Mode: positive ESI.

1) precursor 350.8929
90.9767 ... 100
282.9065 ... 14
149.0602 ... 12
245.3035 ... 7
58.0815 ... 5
Likely inorganic or metal-containing ion. This scan alone may not settle the call. Retention 1.5 min.

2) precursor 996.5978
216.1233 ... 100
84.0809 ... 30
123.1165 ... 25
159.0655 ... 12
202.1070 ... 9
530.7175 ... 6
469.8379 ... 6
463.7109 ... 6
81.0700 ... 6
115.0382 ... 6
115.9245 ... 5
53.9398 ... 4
By mass alone: 159.0655 C7H11O4+, 123.1165 C9H15+, 84.0809 C5H10N+, 81.0700 C6H9+. No confident formula. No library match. Retention 2.2 min.

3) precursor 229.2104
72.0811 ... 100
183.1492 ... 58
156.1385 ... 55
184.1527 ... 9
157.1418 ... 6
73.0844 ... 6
Ion formula probably C12H26N3O+. What was isolated is the M+1 isotope of that ion. Retention 2.5 min.

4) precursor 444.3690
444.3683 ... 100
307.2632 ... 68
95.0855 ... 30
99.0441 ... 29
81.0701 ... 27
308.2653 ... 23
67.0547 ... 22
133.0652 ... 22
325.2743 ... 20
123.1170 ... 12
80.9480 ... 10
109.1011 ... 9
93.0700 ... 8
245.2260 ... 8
By mass alone: 123.1170 C9H15+, 109.1011 C8H13+, 99.0441 C5H7O2+, 95.0855 C7H11+, 93.0700 C7H9+, 81.0701 C6H9+, 67.0547 C5H7+. Ranked ion formulas (unconfirmed): C25H50NO5+ (62% of fragment height). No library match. Retention 3.6 min.

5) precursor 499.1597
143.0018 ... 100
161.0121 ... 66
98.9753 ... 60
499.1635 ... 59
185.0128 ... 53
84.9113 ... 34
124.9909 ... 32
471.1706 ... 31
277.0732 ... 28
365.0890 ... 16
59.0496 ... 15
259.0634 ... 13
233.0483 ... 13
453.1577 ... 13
By mass alone: 59.0496 C3H7O+. No confident formula. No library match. Retention 3.7 min.

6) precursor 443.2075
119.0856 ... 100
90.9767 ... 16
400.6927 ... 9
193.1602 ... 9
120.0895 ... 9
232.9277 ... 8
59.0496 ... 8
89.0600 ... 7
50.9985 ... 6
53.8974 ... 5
By mass alone: 119.0856 C9H11+, 89.0600 C4H9O2+, 59.0496 C3H7O+. No confident formula. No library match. Retention 4.0 min.

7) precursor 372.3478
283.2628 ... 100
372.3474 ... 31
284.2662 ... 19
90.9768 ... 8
[M]+ of C22H46NO3; probably 2-hexadecanoyloxyethyl-(2-hydroxyethyl)-dimethylazanium, CCCCCCCCCCCCCCCC(=O)OCC[N+](C)(C)CCO or a near isomer. Retention 4.5 min.
Chance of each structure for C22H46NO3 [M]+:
2-hexadecanoyloxyethyl-(2-hydroxyethyl)-dimethylazanium, CCCCCCCCCCCCCCCC(=O)OCC[N+](C)(C)CCO, p=79%
none of these, p=21%
Peak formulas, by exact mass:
372.3474 = C22H46NO3+ precursor
283.2628 = C18H35O2+ (loss of C4H11NO)

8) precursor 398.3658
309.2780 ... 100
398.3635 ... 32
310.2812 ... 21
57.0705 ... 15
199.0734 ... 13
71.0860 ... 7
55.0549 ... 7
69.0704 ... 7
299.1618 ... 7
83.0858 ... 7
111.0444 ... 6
By mass alone: 111.0444 C6H7O2+, 83.0858 C6H11+, 71.0860 C5H11+, 69.0704 C5H9+, 57.0705 C4H9+, 55.0549 C4H7+. No confident formula. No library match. Retention 4.6 min.

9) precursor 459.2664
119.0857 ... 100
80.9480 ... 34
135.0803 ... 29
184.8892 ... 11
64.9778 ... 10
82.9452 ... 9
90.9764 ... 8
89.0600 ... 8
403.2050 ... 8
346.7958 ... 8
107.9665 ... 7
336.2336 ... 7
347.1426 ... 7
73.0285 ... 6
By mass alone: 135.0803 C9H11O+, 119.0857 C9H11+, 89.0600 C4H9O2+, 73.0285 C3H5O2+. No confident formula. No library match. Retention 5.4 min.

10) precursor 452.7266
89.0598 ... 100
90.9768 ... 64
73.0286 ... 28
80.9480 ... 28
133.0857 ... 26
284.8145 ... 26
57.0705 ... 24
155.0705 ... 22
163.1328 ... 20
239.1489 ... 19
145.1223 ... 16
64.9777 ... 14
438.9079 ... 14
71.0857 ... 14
By mass alone: 163.1328 C8H19O3+, 155.0705 C8H11O3+, 145.1223 C8H17O2+, 133.0857 C6H13O3+, 89.0598 C4H9O2+, 73.0286 C3H5O2+, 71.0857 C5H11+, 57.0705 C4H9+. No confident formula. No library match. Retention 5.5 min.

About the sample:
Instrument: Q Exactive
Method: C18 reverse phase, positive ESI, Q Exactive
Run type: blank
Tags: SEED, untargeted metabolomics, fecal
